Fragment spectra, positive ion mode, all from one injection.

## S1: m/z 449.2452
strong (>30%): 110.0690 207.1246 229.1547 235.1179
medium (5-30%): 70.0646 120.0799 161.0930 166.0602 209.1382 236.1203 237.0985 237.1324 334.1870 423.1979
Probably not a sample metabolite as such: magnesium adduct ion, MgC17H37N4O8+. Estimated probability 0.81. Observed at 3.5 min.

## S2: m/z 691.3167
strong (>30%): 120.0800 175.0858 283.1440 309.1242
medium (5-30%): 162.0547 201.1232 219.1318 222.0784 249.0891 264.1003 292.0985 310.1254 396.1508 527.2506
Ion formula probably C33H47N4O12+. Estimated probability 0.71. Observed at 3.1 min.
Annotated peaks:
  120.0800 = C8H10N+
  162.0547 = C9H8NO2+
  175.0858 = C10H11N2O+
  201.1232 = C9H17N2O3+
  222.0784 = C14H10N2O+•
  264.1003 = C17H14NO2+
  283.1440 = C17H19N2O2+
  309.1242 = C21H15N3+•
  527.2506 = C32H35N2O5+

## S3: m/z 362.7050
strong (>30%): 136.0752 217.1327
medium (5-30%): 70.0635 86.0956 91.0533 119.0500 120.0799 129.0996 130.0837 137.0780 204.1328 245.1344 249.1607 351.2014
Small ions: 136.0752 C8H10NO+, 120.0799 C8H10N+, 86.0956 C5H12N+. Possible markers: 136.0752 (tyrosine immonium), 120.0799 (phenylalanine immonium). Formula: undetermined. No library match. Observed at 3.1 min.

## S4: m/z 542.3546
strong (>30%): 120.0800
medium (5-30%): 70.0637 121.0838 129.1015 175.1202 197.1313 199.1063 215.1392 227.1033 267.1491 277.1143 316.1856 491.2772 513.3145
Ion formula probably C26H48N5O7+. The call may need more than this one scan. Estimated probability 0.75. Observed at 3.3 min.
Annotated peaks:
  120.0800 = C8H10N+
  129.1015 = C6H13N2O+
  197.1313 = C15H17+
  199.1063 = C9H15N2O3+
  215.1392 = C10H19N2O3+
  267.1491 = C17H19N2O+
  316.1856 = C14H26N3O5+
  513.3145 = C24H43N5O7+•

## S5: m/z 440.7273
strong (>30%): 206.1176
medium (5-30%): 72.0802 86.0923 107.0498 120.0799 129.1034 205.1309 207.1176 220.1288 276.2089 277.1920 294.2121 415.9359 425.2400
Small ions: 120.0799 C8H10N+, 72.0802 C4H10N+. Formula: undetermined. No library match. Observed at 3.0 min.

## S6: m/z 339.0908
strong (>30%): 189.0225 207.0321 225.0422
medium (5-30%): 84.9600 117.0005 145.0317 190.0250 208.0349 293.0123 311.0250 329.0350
Reads as siloxane background ion. Estimated probability 0.95. Observed at 3.9 min.

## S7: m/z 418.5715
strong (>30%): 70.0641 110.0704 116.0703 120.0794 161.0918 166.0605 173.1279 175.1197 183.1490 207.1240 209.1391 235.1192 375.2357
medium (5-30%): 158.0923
Small ions: 173.1279 C8H17N2O2+, 161.0918 C6H13N2O3+, 158.0923 C6H12N3O2+, 116.0703 C5H10NO2+, 110.0704 C5H8N3+. Possible markers: 110.0704 (histidine immonium). Formula: undetermined. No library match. Observed at 3.4 min.

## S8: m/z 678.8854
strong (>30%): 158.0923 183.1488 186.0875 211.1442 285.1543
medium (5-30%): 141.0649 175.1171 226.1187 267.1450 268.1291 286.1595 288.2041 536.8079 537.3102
Small ions: 158.0923 C6H12N3O2+, 141.0649 C6H9N2O2+. Formula: undetermined. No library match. Observed at 3.5 min.

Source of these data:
Species: Acinonyx jubatus
Acquired on: maXis
Preparation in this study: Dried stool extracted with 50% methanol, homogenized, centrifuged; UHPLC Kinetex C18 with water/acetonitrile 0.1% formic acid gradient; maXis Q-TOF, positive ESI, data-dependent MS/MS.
Run details: material: feces; time: day 9 of diet change; health: healthy
Project: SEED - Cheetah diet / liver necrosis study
Keywords: cheetah, liver, diet, food, fecal
